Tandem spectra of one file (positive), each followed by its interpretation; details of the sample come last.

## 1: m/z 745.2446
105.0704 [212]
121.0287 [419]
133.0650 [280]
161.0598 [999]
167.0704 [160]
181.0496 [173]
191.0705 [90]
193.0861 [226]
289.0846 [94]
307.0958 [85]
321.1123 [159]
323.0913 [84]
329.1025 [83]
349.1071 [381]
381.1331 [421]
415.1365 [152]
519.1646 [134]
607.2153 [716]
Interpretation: By mass alone: 105.0704 C8H9+. Ranked ion formulas (unconfirmed): C38H42NaO14+ 0.11. Eluted at 6.8 min.

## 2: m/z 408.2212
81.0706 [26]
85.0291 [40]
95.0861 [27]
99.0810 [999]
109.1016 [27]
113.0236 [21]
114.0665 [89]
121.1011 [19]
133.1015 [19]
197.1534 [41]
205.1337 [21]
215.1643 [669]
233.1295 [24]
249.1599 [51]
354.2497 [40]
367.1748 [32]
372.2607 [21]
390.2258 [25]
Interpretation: By mass alone: 114.0665 C4H8N3O+, 99.0810 C6H11O+. Eluted at 6.8 min.

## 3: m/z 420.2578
83.0862 [140] <C6H11+>
95.0861 [571] <C7H11+>
97.1017 [210] <C7H13+>
107.0860 [97] <C8H11+>
109.1016 [175] <C8H13+>
125.0964 [369] <C8H13O+>
159.1017 [123] <C8H15O3+>
171.1018 [94] <C9H15O3+>
173.1175 [100] <C9H17O3+>
175.0968 [126] <C8H15O4+>
189.1123 [395] <C9H17O4+>
213.1123 [296] <C11H17O4+>
215.1279 [436] <C11H19O4+>
227.1279 [999] <C12H19O4+>
229.1435 [220] <C12H21O4+>
231.1229 [254] <C11H19O5+>
245.1385 [659] <C12H21O5+>
385.2221 [969] <C20H33O7+ loss of H2O + NH3>
Interpretation: Ion formula probably C20H38NO8+. Eluted at 6.8 min.

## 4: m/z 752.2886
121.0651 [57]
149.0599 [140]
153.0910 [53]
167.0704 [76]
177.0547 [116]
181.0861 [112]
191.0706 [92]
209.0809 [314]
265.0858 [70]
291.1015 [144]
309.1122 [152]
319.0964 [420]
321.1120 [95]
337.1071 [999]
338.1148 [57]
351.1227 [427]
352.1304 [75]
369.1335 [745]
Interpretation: By mass alone: 121.0651 C8H9O+. Ranked ion formulas (unconfirmed): C32H51NO17P+ 0.27. Eluted at 6.8 min.

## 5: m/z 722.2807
147.0441 [22]
191.0704 [21]
231.0806 [20]
248.0831 [23]
265.0858 [58] <C17H13O3+>
276.0782 [25]
291.1015 [110] <C19H15O3+>
293.0813 [29]
307.0964 [27]
308.1042 [20]
309.1120 [129] <C19H17O4+>
319.0965 [262] <C20H15O4+>
321.1122 [55] <C20H17O4+>
337.1071 [999] <C20H17O5+>
338.1146 [47]
351.1227 [200] <C21H19O5+>
352.1304 [23]
369.1334 [669] <C21H21O6+>
Interpretation: Ion formula probably C38H44NO13+. (p = 0.54). Eluted at 6.9 min.

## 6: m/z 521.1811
107.0496 [81] <C7H7O+>
121.0287 [447] <C7H5O2+>
167.0704 [128] <C9H11O3+>
229.0860 [130] <C14H13O3+>
231.1020 [111] <C14H15O3+>
248.0833 [54]
263.1068 [82] <C18H15O2+>
291.1015 [137] <C19H15O3+>
307.0964 [55] <C19H15O4+>
308.1041 [72]
319.0965 [80] <C20H15O4+>
323.1275 [89] <C20H19O4+>
336.0992 [59]
337.1071 [69] <C20H17O5+>
351.1229 [139] <C21H19O5+>
353.1020 [103] <C20H17O6+>
368.1256 [197] <C21H20O6+•>
383.1491 [999] <C22H23O6+>
Interpretation: Likely formula C29H28O9 ([M+H]+, ion C29H29O9+). (p = 0.71). Eluted at 6.9 min.

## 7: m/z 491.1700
107.0496 [190] <C7H7O+>
121.0287 [176] <C7H5O2+>
131.0493 [127] <C9H7O+>
161.0598 [82] <C10H9O2+>
167.0704 [999] <C9H11O3+>
191.0704 [598] <C11H11O3+>
199.0755 [267] <C13H11O2+>
233.0962 [221] <C17H13O+>
260.0833 [55]
261.0910 [345] <C18H13O2+>
278.0937 [107] <C18H14O3+•>
289.0860 [756] <C19H13O3+>
290.0937 [178] <C19H14O3+•>
293.1170 [143] <C19H17O3+>
306.0887 [152] <C19H14O4+•>
321.1122 [871] <C20H17O4+>
322.1190 [75]
353.1384 [227] <C21H21O5+>
Interpretation: Likely formula C28H26O8 ([M+H]+, ion C28H27O8+). Likely class: 2-arylbenzofuran flavonoids. (p = 0.73). Eluted at 6.9 min.

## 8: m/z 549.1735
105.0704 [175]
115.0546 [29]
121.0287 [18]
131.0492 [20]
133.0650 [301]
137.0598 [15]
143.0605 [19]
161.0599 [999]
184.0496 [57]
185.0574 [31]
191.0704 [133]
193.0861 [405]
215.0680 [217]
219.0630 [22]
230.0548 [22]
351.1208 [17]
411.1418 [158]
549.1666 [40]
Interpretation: By mass alone: 105.0704 C8H9+. Ranked ion formulas (unconfirmed): C23H34O13P+ 0.41; C28H30NaO10+ 0.32. Eluted at 6.9 min.

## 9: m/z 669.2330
119.0494 [84] <C8H7O+>
121.0287 [127] <C7H5O2+>
167.0703 [74] <C9H11O3+>
191.0703 [85] <C11H11O3+>
273.0907 [134] <C19H13O2+>
276.0780 [106] <C18H12O3+•>
277.0859 [68] <C18H13O3+>
289.0857 [112] <C19H13O3+>
290.0935 [123] <C19H14O3+•>
291.1014 [177] <C19H15O3+>
301.0858 [133] <C20H13O3+>
304.0731 [89]
309.1119 [155] <C19H17O4+>
319.0964 [999] <C20H15O4+>
320.1041 [143] <C20H16O4+•>
321.1119 [314] <C20H17O4+>
351.1226 [394] <C21H19O5+>
352.1304 [72]
Interpretation: Ion formula probably C38H37O11+. (p = 0.67). Eluted at 7.0 min.

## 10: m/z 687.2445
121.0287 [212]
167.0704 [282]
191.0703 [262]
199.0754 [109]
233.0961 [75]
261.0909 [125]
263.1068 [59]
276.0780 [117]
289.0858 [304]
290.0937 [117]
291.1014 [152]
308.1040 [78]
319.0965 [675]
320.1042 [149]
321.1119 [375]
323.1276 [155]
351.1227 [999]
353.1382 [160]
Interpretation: Ranked ion formulas (unconfirmed): C38H39O12+ 0.65; C26H43N2O19+ 0.11. If right, neutral C38H38O12, [M+H]+. Under C38H39O12+: fragments: 353.1382 C21H21O5+, 351.1227 C21H19O5+, 323.1276 C20H19O4+, 321.1119 C20H17O4+, 319.0965 C20H15O4+, 291.1014 C19H15O3+, 289.0858 C19H13O3+, 263.1068 C18H15O2+, 261.0909 C18H13O2+, 233.0961 C17H13O+, 199.0754 C13H11O2+, 191.0703 C11H11O3+, 167.0704 C9H11O3+, 121.0287 C7H5O2+. Eluted at 7.0 min.

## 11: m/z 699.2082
107.0493 [32] <C7H7O+>
121.0289 [216] <C7H5O2+>
137.0600 [54] <C8H9O2+>
149.0600 [34] <C9H9O2+>
167.0706 [87] <C9H11O3+>
177.0548 [49] <C10H9O3+>
181.0863 [36] <C10H13O3+>
187.0755 [68] <C12H11O2+>
191.0706 [60] <C11H11O3+>
207.0651 [43] <C11H11O4+>
209.0810 [32] <C11H13O4+>
210.0655 [61] <C12H11NaO2+•>
319.0965 [124] <C20H15O4+>
321.1119 [50] <C20H17O4+>
337.1075 [57] <C20H17O5+>
351.1227 [79] <C21H19O5+>
369.2014 [40]
699.2058 [999] <precursor>
Interpretation: Ion formula probably C36H36NaO13+. This ion alone may not settle the call. (p = 0.62). Eluted at 7.0 min.

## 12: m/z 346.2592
79.0549 [355] <C6H7+>
81.0705 [632] <C6H9+>
87.0446 [200] <C4H7O2+>
93.0704 [400] <C7H9+>
95.0860 [510] <C7H11+>
107.0859 [666] <C8H11+>
109.1016 [312] <C8H13+>
115.0393 [226] <C5H7O3+>
121.1015 [176] <C9H13+>
123.1171 [178] <C9H15+>
125.0963 [699] <C8H13O+>
135.0806 [274] <C9H11O+>
143.1067 [213] <C8H15O2+>
153.0910 [189] <C9H13O2+>
171.1016 [999] <C9H15O3+>
265.2162 [373] <C17H29O2+ loss of CH7NO3>
293.2108 [305] <C18H29O3+ loss of 2 H2O + NH3>
311.2213 [204] <C18H31O4+ loss of H2O + NH3>
Interpretation: Likely formula C18H32O5 ([M+NH4]+, ion C18H36NO5+). (p = 0.84). Eluted at 7.0 min.

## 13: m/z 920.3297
107.0496 [48] <C7H7O+>
121.0288 [631] <C7H5O2+>
167.0705 [294] <C9H11O3+>
181.0497 [112] <C9H9O4+>
191.0705 [62] <C11H11O3+>
217.0858 [41] <C13H13O3+>
233.0800 [58]
245.0809 [999] <C14H13O4+>
307.0966 [75] <C19H15O4+>
335.0911 [43] <C20H15O5+>
339.1230 [117] <C20H19O5+>
349.1072 [62] <C21H17O5+>
367.1174 [199] <C21H19O6+>
381.1337 [58] <C22H21O6+>
399.1441 [278] <C22H23O7+>
417.1543 [96] <C22H25O8+>
537.1759 [152] <C29H29O10+>
561.2113 [64] <C32H33O9+>
Interpretation: Likely formula C47H50O18 ([M+NH4]+, ion C47H54NO18+). (p = 0.75). Eluted at 7.0 min.

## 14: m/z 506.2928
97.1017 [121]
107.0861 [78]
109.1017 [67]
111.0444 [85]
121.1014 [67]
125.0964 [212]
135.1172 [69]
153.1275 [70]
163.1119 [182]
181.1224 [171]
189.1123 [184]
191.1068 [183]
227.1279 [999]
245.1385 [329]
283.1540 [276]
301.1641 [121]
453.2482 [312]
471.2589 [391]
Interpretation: By mass alone: 163.1119 C11H15O+, 153.1275 C10H17O+, 135.1172 C10H15+, 125.0964 C8H13O+, 121.1014 C9H13+, 111.0444 C6H7O2+, 109.1017 C8H13+, 107.0861 C8H11+, 97.1017 C7H13+. Ranked ion formulas (unconfirmed): C28H44NO5S+ 0.38. Eluted at 7.1 min.

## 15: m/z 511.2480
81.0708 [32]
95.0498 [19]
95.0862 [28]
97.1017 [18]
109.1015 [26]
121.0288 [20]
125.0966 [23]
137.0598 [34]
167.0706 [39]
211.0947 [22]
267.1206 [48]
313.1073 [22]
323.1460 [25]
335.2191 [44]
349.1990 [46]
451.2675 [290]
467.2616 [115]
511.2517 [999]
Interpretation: By mass alone: 125.0966 C8H13O+, 109.1015 C8H13+, 97.1017 C7H13+, 95.0862 C7H11+, 95.0498 C6H7O+. Ranked ion formulas (unconfirmed): C21H39N2O12+ 0.16. Eluted at 7.1 min.

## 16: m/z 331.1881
81.0706 [16] <C6H9+>
93.0704 [15]
95.0861 [24] <C7H11+>
105.0703 [26] <C8H9+>
121.0288 [53] <C7H5O2+>
122.0320 [17]
133.0650 [29] <C9H9O+>
137.0598 [13]
161.0598 [46] <C10H9O2+>
183.0806 [20]
193.0862 [55] <C11H13O3+>
211.0754 [23]
221.1151 [371] <C11H18NaO3+>
247.1305 [46] <C13H20NaO3+ loss of C5H8O>
271.0972 [16]
278.2195 [46]
313.1776 [25] <C18H26NaO3+ loss of H2O>
331.1879 [999] <precursor>
Interpretation: Ion formula probably C18H28NaO4+. (p = 0.85). Eluted at 7.1 min.

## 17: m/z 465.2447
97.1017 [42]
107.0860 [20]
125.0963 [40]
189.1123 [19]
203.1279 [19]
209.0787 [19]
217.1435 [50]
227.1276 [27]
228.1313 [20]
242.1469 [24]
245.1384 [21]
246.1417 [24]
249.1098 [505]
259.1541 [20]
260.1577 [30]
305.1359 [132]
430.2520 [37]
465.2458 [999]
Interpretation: By mass alone: 125.0963 C8H13O+, 97.1017 C7H13+. Eluted at 7.1 min.

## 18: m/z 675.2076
107.0496 [48] <C7H7O+>
121.0288 [344] <C7H5O2+>
167.0704 [186] <C9H11O3+>
181.0497 [89] <C9H9O4+>
217.0862 [36]
230.0575 [28]
233.0794 [31]
245.0810 [999] <C14H13O4+>
279.1018 [33]
307.0964 [59] <C19H15O4+>
335.0915 [32]
339.1229 [80] <C20H19O5+>
367.1179 [165] <C21H19O6+>
384.1198 [39]
399.1441 [174] <C22H23O7+>
417.1542 [59] <C22H25O8+>
419.1972 [61]
537.1760 [81] <C29H29O10+>
Interpretation: Ion formula probably C36H35O13+. (p = 0.61). Eluted at 7.1 min.

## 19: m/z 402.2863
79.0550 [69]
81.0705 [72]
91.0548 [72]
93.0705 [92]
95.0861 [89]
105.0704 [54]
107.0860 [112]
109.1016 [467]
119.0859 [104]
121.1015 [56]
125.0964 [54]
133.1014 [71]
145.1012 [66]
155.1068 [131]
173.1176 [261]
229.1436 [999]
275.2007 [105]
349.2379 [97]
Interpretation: Ranked ion formulas (unconfirmed): C21H40NO6+ 0.54. Under C21H40NO6+: fragment formulas: 349.2379 C21H33O4+, 275.2007 C18H27O2+, 229.1436 C12H21O4+, 173.1176 C9H17O3+, 155.1068 C9H15O2+, 145.1012 C11H13+, 133.1014 C10H13+, 125.0964 C8H13O+, 121.1015 C9H13+, 119.0859 C9H11+, 109.1016 C8H13+, 107.0860 C8H11+, 105.0704 C8H9+, 95.0861 C7H11+, 93.0705 C7H9+, 91.0548 C7H7+, 81.0705 C6H9+, 79.0550 C6H7+. Eluted at 7.2 min.

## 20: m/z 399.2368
79.0549 [160] <C6H7+>
81.0705 [288] <C6H9+>
83.0862 [255] <C6H11+>
93.0705 [151] <C7H9+>
95.0861 [226] <C7H11+>
97.1017 [644] <C7H13+>
107.0860 [265] <C8H11+>
109.1016 [999] <C8H13+>
119.0858 [143] <C9H11+>
125.0964 [813] <C8H13O+>
153.0912 [138] <C9H13O2+>
167.0705 [212] <C9H11O3+>
171.1019 [135] <C9H15O3+>
173.1176 [245] <C9H17O3+>
189.1123 [616] <C9H17O4+>
227.1278 [547] <C12H19O4+>
367.1177 [210]
399.2385 [964] <precursor>
Interpretation: Likely formula C21H34O7 ([M+H]+, ion C21H35O7+). (p = 0.72). Eluted at 7.2 min.

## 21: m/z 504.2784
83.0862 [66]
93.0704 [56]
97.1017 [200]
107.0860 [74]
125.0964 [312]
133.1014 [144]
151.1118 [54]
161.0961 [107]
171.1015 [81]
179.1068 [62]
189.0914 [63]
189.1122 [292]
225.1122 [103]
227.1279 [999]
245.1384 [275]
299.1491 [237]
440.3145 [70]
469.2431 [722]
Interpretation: Losses from the precursor: H2O + NH3 to 469.2431. By mass alone: 151.1118 C10H15O+, 133.1014 C10H13+, 125.0964 C8H13O+, 107.0860 C8H11+, 97.1017 C7H13+, 93.0704 C7H9+, 83.0862 C6H11+. Ranked ion formulas (unconfirmed): C28H42NO5S+ 0.50. Eluted at 7.3 min.

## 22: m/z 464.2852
81.0705 [96] <C6H9+>
83.0861 [56] <C6H11+>
93.0704 [70] <C7H9+>
97.1017 [240] <C7H13+>
107.0860 [90] <C8H11+>
121.1015 [216] <C9H13+>
125.0964 [334] <C8H13O+>
139.1119 [354] <C9H15O+>
171.1017 [88] <C9H15O3+>
185.1173 [71] <C10H17O3+>
189.1122 [335] <C9H17O4+>
203.1279 [396] <C10H19O4+>
227.1278 [664] <C12H19O4+>
241.1435 [756] <C13H21O4+>
245.1384 [309] <C12H21O5+>
259.1540 [295] <C13H23O5+>
411.2377 [368] <C22H35O7+ loss of 2 H2O + NH3>
429.2485 [999] <C22H37O8+ loss of H2O + NH3>
Interpretation: Ion formula probably C22H42NO9+. Eluted at 7.3 min.

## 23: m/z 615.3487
83.0861 [70] <C6H11+>
95.0861 [97] <C7H11+>
97.1017 [120] <C7H13+>
109.1016 [123] <C8H13+>
125.0964 [124] <C8H13O+>
137.0963 [82] <C9H13O+>
140.1071 [332] <C8H14NO+>
154.1228 [999] <C9H16NO+>
172.1333 [74] <C9H18NO2+>
189.1122 [89] <C9H17O4+>
213.1125 [82] <C11H17O4+>
227.1278 [144] <C12H19O4+>
228.1595 [108] <C12H22NO3+>
366.2280 [84] <C20H32NO5+>
384.2383 [136] <C20H34NO6+>
398.2547 [69] <C21H36NO6+>
402.2486 [114] <C20H36NO7+>
572.3433 [799] <C29H50NO10+ loss of HNCO>
Interpretation: Ion formula probably C30H51N2O11+. (p = 0.59). Eluted at 7.3 min.

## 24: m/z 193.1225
79.0549 [127] <C6H7+>
81.0705 [125] <C6H9+>
91.0548 [239] <C7H7+>
93.0704 [103] <C7H9+>
95.0497 [102] <C6H7O+ loss of C6H10O>
97.0653 [133] <C6H9O+ loss of C6H8O>
105.0703 [577] <C8H9+ loss of C4H8O2>
109.0652 [122] <C7H9O+ loss of C5H8O>
119.0858 [229] <C9H11+ loss of C3H6O2>
129.0701 [108] <C10H9+ loss of C2H8O2>
133.0650 [592] <C9H9O+ loss of C3H8O>
133.1013 [317] <C10H13+ loss of C2H4O2>
147.1169 [827] <C11H15+ loss of CH2O2>
149.0962 [155] <C10H13O+ loss of C2H4O>
157.1013 [537] <C12H13+ loss of 2 H2O>
161.0598 [999]
175.1119 [830] <C12H15O+ loss of H2O>
193.1224 [833] <precursor>
Interpretation: Ion formula C12H17O2+; adduct and structure open. (p = 1.00). Eluted at 7.3 min.

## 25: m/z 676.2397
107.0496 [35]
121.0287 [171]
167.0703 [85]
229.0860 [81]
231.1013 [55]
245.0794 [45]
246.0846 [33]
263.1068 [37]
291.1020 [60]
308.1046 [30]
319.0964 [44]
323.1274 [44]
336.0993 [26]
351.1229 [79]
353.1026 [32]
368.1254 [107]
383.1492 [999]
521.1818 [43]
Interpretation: Ranked ion formulas (unconfirmed): C36H38NO12+ 0.49. Eluted at 7.3 min.

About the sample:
Organism: Mus musculus
Instrument: Q Exactive
Study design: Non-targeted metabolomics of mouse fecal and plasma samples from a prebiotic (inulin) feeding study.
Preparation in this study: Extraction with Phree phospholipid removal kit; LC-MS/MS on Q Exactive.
Extract: Phree phospholipid removal kit
Treatment: inulin prebiotic
Data set: Plasma and Fecal Samples
Keywords: metabolomics, plasma
